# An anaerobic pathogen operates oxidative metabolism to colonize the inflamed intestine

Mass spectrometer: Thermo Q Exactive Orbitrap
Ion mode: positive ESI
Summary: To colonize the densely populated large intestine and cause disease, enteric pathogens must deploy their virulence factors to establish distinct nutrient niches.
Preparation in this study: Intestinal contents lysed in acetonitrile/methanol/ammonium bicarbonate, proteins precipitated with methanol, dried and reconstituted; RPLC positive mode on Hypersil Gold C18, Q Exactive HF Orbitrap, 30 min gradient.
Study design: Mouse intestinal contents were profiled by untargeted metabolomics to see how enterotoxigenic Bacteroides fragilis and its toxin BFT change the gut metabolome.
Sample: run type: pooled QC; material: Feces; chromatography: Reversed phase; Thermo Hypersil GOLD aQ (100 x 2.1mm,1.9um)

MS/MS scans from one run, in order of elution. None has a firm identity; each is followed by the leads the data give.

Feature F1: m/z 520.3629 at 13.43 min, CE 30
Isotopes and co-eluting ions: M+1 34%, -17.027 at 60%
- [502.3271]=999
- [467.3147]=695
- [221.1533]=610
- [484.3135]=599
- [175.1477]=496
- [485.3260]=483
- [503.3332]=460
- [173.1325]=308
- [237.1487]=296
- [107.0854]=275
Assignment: C30H50NO6+; most likely C30H46O6 as [M+NH4]+. No structure assigned.
Peak assignments: m/z 107.0854 C8H11+ | m/z 173.1325 C13H17+ | m/z 175.1477 C13H19+ | m/z 221.1533 C14H21O2+ | m/z 237.1487 C14H21O3+ | m/z 467.3147 C30H43O4+ loss of 2 H2O + NH3 | m/z 485.3260 C30H45O5+ loss of H2O + NH3

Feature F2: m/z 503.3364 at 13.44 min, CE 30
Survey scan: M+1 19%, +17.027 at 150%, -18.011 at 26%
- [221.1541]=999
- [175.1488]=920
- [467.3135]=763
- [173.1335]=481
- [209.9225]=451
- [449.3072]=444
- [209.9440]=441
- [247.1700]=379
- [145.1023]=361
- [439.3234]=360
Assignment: The ion is C30H47O6+.

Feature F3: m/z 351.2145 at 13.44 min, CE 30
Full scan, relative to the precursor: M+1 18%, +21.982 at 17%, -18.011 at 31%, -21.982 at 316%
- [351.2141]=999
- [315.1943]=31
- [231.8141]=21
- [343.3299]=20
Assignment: The ion is C18H32NaO5+. Another ion of the same compound would help confirm this.

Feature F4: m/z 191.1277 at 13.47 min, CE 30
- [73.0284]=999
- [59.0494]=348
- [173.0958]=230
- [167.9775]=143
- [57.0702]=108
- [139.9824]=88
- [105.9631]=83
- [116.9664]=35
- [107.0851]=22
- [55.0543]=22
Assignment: C9H19O4+; most likely C9H18O4 as [M+H]+. No structure assigned. The spectrum may be mixed.
Peak assignments: m/z 57.0702 C4H9+ | m/z 59.0494 C3H7O+ | m/z 73.0284 C3H5O2+
Chance of each structure for C9H18O4 [M+H]+: 13% 2-(2-butoxyethoxy)ethyl formate, CCCCOCCOCCOC=O | 87% none of these

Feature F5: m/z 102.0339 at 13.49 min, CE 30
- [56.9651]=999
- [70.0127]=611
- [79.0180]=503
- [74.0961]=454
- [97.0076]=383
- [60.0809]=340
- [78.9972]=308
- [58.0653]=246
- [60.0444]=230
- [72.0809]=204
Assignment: Unassigned. The spectrum may be mixed.

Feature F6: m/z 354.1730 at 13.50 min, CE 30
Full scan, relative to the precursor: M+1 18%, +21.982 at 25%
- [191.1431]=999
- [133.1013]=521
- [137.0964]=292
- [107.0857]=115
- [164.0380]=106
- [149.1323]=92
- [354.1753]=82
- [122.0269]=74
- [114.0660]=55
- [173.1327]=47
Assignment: C18H28NO4S+; most likely C18H27NO4S as [M+H]+. No structure assigned.
Peak assignments: m/z 107.0857 C8H11+ | m/z 122.0269 C3H8NO2S+ | m/z 133.1013 C10H13+ | m/z 137.0964 C9H13O+ | m/z 149.1323 C11H17+ | m/z 164.0380 C5H10NO3S+ | m/z 173.1327 C13H17+ | m/z 191.1431 C13H19O+ | m/z 354.1753 precursor

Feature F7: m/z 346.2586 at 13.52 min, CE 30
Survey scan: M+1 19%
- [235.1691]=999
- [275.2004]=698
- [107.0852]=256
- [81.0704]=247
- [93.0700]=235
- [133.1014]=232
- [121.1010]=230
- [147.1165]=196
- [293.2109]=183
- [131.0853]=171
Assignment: A weak lead: FA 18:2;O3, C18H32O5, [M+NH4]+.
Peak assignments: m/z 81.0704 C6H9+ | m/z 93.0700 C7H9+ | m/z 107.0852 C8H11+ | m/z 121.1010 C9H13+ | m/z 131.0853 C10H11+ | m/z 133.1014 C10H13+ | m/z 147.1165 C11H15+ | m/z 235.1691 C15H23O2+ | m/z 275.2004 C18H27O2+ loss of H9NO3 | m/z 293.2109 C18H29O3+ loss of 2 H2O + NH3

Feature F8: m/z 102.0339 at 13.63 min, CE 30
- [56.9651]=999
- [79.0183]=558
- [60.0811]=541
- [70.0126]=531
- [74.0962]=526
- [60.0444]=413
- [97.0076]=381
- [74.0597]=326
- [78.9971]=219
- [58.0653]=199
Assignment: No confident match or formula. The spectrum may be mixed.

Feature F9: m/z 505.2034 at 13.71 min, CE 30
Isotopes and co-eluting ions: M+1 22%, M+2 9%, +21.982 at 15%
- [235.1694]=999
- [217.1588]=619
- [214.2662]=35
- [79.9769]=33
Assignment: Ion formula probably C24H34NaO10+. A better scan would help confirm this.
Peak assignments: m/z 217.1588 C15H21O+ | m/z 235.1694 C15H23O2+

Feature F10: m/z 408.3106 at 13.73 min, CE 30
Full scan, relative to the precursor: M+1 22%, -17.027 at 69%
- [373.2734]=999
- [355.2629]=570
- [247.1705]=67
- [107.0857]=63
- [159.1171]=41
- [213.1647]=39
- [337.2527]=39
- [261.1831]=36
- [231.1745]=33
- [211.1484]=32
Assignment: Tentatively 7alpha-hydroxy-3-oxo-5beta-cholan-24-oate, CC(CCC(=O)O)C1CCC2C3C(O)CC4CC(=O)CCC4(C)C3CCC12C or a related isomer (C24H38O4, [M+NH4]+). Likely class: Steroids and steroid derivatives.
Peak assignments: m/z 107.0857 C8H11+ | m/z 159.1171 C12H15+ | m/z 355.2629 C24H35O2+ loss of 2 H2O + NH3 | m/z 373.2734 C24H37O3+ loss of H2O + NH3
Chance of each structure for C24H38O4 [M+NH4]+: 30% Apocholic acid, CC(CCC(=O)O)C1CCC2=C3CCC4CC(O)CCC4(C)C3CC(O)C21C | 12% 7alpha-hydroxy-3-oxo-5beta-cholan-24-oate, CC(CCC(=O)O)C1CCC2C3C(O)CC4CC(=O)CCC4(C)C3CCC12C | 58% none of these

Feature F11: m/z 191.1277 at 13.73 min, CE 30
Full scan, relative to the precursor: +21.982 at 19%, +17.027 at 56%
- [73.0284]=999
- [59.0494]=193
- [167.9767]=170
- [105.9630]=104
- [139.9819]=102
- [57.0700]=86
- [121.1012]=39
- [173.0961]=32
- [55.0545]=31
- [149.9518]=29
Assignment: C9H19O4+; most likely C9H18O4 as [M+H]+. No structure assigned.
Peak assignments: m/z 57.0700 C4H9+ | m/z 59.0494 C3H7O+ | m/z 73.0284 C3H5O2+
Chance of each structure for C9H18O4 [M+H]+: 13% 2-(2-butoxyethoxy)ethyl formate, CCCCOCCOCCOC=O | 87% none of these

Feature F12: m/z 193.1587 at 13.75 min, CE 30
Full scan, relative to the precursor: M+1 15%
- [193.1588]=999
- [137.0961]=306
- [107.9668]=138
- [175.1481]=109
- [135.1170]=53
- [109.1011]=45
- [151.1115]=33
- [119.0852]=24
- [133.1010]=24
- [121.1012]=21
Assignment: C13H21O+; most likely C13H20O as [M+H]+. No structure assigned.
Peak assignments: m/z 109.1011 C8H13+ loss of C5H8O | m/z 119.0852 C9H11+ loss of C4H10O | m/z 121.1012 C9H13+ loss of C4H8O | m/z 133.1010 C10H13+ loss of C3H8O | m/z 135.1170 C10H15+ loss of C3H6O | m/z 137.0961 C9H13O+ loss of C4H8 | m/z 151.1115 C10H15O+ loss of C3H6 | m/z 175.1481 C13H19+ loss of H2O | m/z 193.1588 precursor
Chance of each structure for C13H20O [M+H]+: 27% Ionone, CC(=O)C=CC1C(C)=CCCC1(C)C | 4% 3,5,5-trimethyl-6-(2-methylprop-1-enyl)cyclohex-3-en-1-one, CC(C)=CC1C(=O)CC(C)=CC1(C)C | 69% none of these

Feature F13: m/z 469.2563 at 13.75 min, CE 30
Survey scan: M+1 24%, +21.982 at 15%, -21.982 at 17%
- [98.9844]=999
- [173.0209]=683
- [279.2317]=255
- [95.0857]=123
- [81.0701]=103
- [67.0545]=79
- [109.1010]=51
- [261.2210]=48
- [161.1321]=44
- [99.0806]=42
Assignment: Candidate ion formulas, none certain: C21H42O9P+ (96% of fragment height). The first would be C21H41O9P as [M+H]+. If C21H42O9P+: peaks explained: 279.2317 C18H31O2+, 261.2210 C18H29O+, 173.0209 C3H10O6P+, 161.1321 C12H17+, 109.1010 C8H13+, 99.0806 C6H11O+, 98.9844 H4O4P+, 95.0857 C7H11+, 81.0701 C6H9+, 67.0545 C5H7+.

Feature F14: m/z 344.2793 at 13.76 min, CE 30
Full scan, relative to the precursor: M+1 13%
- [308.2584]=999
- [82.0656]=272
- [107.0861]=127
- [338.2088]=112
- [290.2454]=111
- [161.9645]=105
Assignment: Ion formula probably C19H38NO4+.
Peak assignments: m/z 82.0656 C5H8N+ | m/z 107.0861 C8H11+ | m/z 308.2584 C19H34NO2+ loss of 2 H2O
Chance of each structure: 5% CCC1C(=O)NCCCC(O)(CC)CCCC(CCO)CCC1O as [M+H]+ (in silico) | 4% 5,6-dihydroxy-19-methyl-1-oxacyclononadec-3-en-2-one, CC1CCCCCCCCCCCCC(O)C(O)C=CC(=O)O1 as [M+NH4]+ | 3% CC1C(O)CCC(CCCCCCCCCC(O)CC(=O)O)N1C as [M+H]+ | 88% none of these

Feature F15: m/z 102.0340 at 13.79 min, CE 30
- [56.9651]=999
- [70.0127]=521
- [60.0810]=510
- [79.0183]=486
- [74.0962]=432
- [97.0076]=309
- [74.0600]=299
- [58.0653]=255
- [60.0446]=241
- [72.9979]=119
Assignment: Unassigned. The spectrum may be mixed.
